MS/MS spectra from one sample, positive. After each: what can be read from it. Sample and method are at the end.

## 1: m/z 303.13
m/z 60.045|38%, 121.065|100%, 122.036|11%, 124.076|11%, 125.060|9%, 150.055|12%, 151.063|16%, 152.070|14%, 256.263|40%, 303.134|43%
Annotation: By mass alone: 152.070 C8H10NO2+, 125.060 C7H9O2+, 124.076 C7H10NO+, 121.065 C8H9O+, 60.045 C2H6NO+. Retention 4.7 min.

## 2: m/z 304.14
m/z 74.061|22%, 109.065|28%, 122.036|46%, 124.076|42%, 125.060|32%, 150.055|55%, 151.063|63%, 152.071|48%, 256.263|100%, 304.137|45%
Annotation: By mass alone: 152.071 C8H10NO2+, 125.060 C7H9O2+, 124.076 C7H10NO+, 109.065 C7H9O+, 74.061 C3H8NO+. Retention 4.7 min.

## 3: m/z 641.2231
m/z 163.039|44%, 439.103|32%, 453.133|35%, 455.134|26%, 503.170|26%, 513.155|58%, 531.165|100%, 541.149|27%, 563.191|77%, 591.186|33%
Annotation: Unassigned. Retention 4.7 min.

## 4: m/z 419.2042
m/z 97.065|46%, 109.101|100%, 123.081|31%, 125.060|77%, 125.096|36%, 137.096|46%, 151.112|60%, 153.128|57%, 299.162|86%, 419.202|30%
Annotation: By mass alone: 153.128 C10H17O+, 151.112 C10H15O+, 137.096 C9H13O+, 125.096 C8H13O+, 125.060 C7H9O2+, 123.081 C8H11O+, 109.101 C8H13+, 97.065 C6H9O+. Retention 4.8 min.

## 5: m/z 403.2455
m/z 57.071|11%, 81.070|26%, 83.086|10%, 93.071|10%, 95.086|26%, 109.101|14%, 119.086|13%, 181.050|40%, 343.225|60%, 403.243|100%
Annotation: By mass alone: 119.086 C9H11+, 109.101 C8H13+, 95.086 C7H11+, 93.071 C7H9+, 81.070 C6H9+. Retention 4.7 min.

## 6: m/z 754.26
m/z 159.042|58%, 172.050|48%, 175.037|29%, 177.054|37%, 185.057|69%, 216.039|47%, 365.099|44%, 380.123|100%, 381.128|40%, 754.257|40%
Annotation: Unassigned. Retention 4.7 min.

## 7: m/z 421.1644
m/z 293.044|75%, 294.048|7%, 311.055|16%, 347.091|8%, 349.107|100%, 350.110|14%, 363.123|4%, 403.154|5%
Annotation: No confident match or formula. Retention 4.7 min.

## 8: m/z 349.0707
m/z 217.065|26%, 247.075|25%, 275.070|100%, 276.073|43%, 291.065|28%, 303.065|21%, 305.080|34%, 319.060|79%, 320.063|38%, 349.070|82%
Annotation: No confident match or formula. Retention 4.6 min.

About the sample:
Source: Euphorbiaceae
Instrument: Q-Exactive Plus
Preparation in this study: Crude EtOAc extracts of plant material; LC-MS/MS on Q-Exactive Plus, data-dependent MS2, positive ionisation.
Material: plant crude extract
Extract: ethyl acetate
Method: Q-Exactive Plus, ddMS2, positive mode
Setting: New Caledonia
Data set: New Caledonian Euphorbiaceae part2
Accession: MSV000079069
